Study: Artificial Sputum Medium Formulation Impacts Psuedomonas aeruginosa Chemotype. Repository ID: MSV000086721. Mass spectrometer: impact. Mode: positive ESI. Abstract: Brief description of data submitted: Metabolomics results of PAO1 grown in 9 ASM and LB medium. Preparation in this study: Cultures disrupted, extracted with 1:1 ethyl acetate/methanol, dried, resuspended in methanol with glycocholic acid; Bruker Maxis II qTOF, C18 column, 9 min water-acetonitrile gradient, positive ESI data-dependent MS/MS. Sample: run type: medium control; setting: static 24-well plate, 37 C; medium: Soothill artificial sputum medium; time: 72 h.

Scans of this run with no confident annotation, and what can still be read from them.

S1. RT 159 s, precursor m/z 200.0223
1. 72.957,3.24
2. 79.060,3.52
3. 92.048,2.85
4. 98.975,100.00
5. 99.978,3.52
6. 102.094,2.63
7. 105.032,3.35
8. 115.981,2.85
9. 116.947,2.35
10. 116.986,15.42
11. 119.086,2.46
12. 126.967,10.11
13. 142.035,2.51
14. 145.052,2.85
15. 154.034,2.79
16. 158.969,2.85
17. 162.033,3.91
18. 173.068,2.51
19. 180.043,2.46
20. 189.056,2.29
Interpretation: Likely inorganic or metal-containing ion.

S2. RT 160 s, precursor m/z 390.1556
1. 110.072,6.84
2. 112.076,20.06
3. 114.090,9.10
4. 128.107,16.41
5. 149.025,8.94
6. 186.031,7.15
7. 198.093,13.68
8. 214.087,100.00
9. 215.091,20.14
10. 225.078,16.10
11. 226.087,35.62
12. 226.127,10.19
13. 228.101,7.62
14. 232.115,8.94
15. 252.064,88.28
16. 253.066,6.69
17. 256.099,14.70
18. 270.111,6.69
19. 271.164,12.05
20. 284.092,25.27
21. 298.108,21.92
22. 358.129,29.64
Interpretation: Losses from the precursor: CH4O to 358.129. No confident formula. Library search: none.

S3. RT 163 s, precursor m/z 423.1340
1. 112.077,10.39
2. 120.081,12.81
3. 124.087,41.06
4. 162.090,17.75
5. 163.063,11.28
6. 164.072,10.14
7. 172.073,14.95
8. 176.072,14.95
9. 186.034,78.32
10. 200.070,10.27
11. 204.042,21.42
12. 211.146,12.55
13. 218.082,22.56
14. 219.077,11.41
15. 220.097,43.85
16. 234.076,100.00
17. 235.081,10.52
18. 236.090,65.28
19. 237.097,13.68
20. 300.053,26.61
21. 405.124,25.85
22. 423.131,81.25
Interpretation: Losses from the precursor: H2O to 405.124. Fragments with one fitting formula: 120.081 C8H10N+. No confident formula. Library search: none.

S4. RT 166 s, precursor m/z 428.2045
1. 85.030,3.34
2. 86.096,5.11 <C5H12N+>
3. 104.108,32.20
4. 122.079,5.68
5. 124.999,16.70 <C2H6O4P+>
6. 134.097,4.20 <C9H12N+>
7. 136.062,5.58
8. 136.076,5.34 <C8H10NO+>
9. 146.061,3.24
10. 166.064,4.20 <C5H13NO3P+>
11. 171.104,3.48
12. 184.073,100.00
13. 185.076,8.20
14. 227.131,3.58
15. 245.135,4.82
16. 258.108,5.73
17. 306.157,4.77
18. 310.106,11.59 <C11H21NO7P+>
19. 392.139,3.63
20. 397.658,3.01
21. 410.198,5.77
22. 428.204,15.84 <precursor>
Interpretation: A weak lead: LPC 9:1;O2, C17H34NO9P, [M+H]+.

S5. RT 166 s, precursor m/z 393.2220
1. 72.080,7.17 <C4H10N+>
2. 85.028,11.40 <C4H5O2+>
3. 86.098,10.36
4. 112.077,7.17
5. 114.092,39.72 <C6H12NO+>
6. 118.088,6.30
7. 120.081,11.91 <C8H10N+>
8. 124.087,8.47
9. 128.107,100.00 <C7H14NO+>
10. 129.111,7.25
11. 149.023,7.86 <C8H5O3+>
12. 152.057,7.08
13. 162.091,9.24 <C10H12NO+>
14. 186.032,6.48
15. 198.112,8.37 <C10H16NO3+>
16. 200.144,7.25 <C14H18N+>
17. 216.121,16.15
18. 227.098,7.77
19. 231.170,17.44 <C11H23N2O3+>
20. 260.072,6.30
21. 273.180,30.91 <C13H25N2O4+>
22. 309.180,17.02 <C16H25N2O4+ loss of CH8O4>
Interpretation: Likely formula C17H32N2O8 ([M+H]+, ion C17H33N2O8+). This scan alone may not settle the call.

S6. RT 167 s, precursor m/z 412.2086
1. 67.055,4.46 <C5H7+>
2. 86.096,4.76 <C5H12N+>
3. 95.063,2.94
4. 104.107,23.01 <C5H14NO+>
5. 109.100,5.94
6. 110.075,3.29
7. 112.053,4.96
8. 112.991,2.65
9. 124.999,11.48
10. 136.063,3.19
11. 144.079,3.97
12. 147.043,2.75
13. 157.094,3.14
14. 166.061,2.99
15. 183.150,2.75
16. 184.072,100.00
17. 258.110,6.13 <C8H21NO6P+>
18. 357.137,3.19
19. 394.199,3.09
20. 395.205,3.04
21. 410.701,2.89
22. 412.209,16.24 <precursor>
Interpretation: A weak lead: LPC 9:1;O, C17H34NO8P, [M+H]+.

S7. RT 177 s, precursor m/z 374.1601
1. 89.062,5.39
2. 116.070,8.87 <C5H10NO2+>
3. 146.083,7.50
4. 159.080,6.85 <C11H11O+>
5. 170.063,6.40
6. 210.092,6.67 <C14H12NO+>
7. 216.088,5.48
8. 224.033,10.88
9. 229.104,7.04
10. 238.086,18.47 <C15H12NO2+>
11. 239.087,8.69
12. 240.092,7.95
13. 242.080,6.76 <C14H12NO3+>
14. 256.968,5.58
15. 264.144,6.95
16. 268.062,18.37
17. 282.076,34.64
18. 296.091,100.00 <C17H14NO4+ loss of C3H10O2>
19. 297.094,11.15
20. 310.108,67.72 <C18H16NO4+ loss of C2H8O2>
21. 311.111,12.79
22. 374.163,18.65 <precursor>
Interpretation: Best ion formula, uncertain: C20H24NO6+.
Structure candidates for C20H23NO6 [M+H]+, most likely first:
  CCOC(=O)c1c(C)nc(C)c(C(=O)OCC)c1-c1ccc(O)c(OC)c1: 15%
  CCOc1cc(-c2c(C(=O)OC)c(C)nc(C)c2C(=O)OC)ccc1OC: 7%
  COCOc1c(OC)ccc2cc(-c3cc(OC)c(OC)c(OC)c3)[nH]c12: 6%
  COCOc1c(OC)ccc2[nH]c(-c3cc(OC)c(OC)c(OC)c3)cc12: 5%
  other: 67%

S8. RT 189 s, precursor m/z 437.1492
1. 86.097,17.07 <C5H12N+>
2. 120.044,23.46 <C7H6NO+>
3. 124.087,14.43 <C6H10N3+>
4. 130.065,14.21 <C9H8N+>
5. 132.085,14.98
6. 148.078,17.52 <C6H14NOS+>
7. 172.076,19.82 <C11H10NO+>
8. 184.073,15.20
9. 186.032,91.06 <C6H8N3O2S+>
10. 188.106,17.29 <C10H12N4+•>
11. 204.042,21.14 <C11H8O4+•>
12. 218.082,16.52 <C12H12NO3+>
13. 220.097,23.02 <C12H14NO3+>
14. 232.096,37.33 <C13H14NO3+>
15. 234.077,55.18 <C12H12NO4+>
16. 234.111,16.30
17. 248.090,14.32 <C11H12N4O3+•>
18. 250.104,38.43 <C8H16N3O6+>
19. 266.104,14.54
20. 314.066,26.76 <C16H12NO6+>
21. 405.122,39.65 <C18H21N4O5S+ loss of CH4O>
22. 437.150,100.00 <precursor>
Interpretation: Likely formula C19H24N4O6S ([M+H]+, ion C19H25N4O6S+). This scan alone may not settle the call.
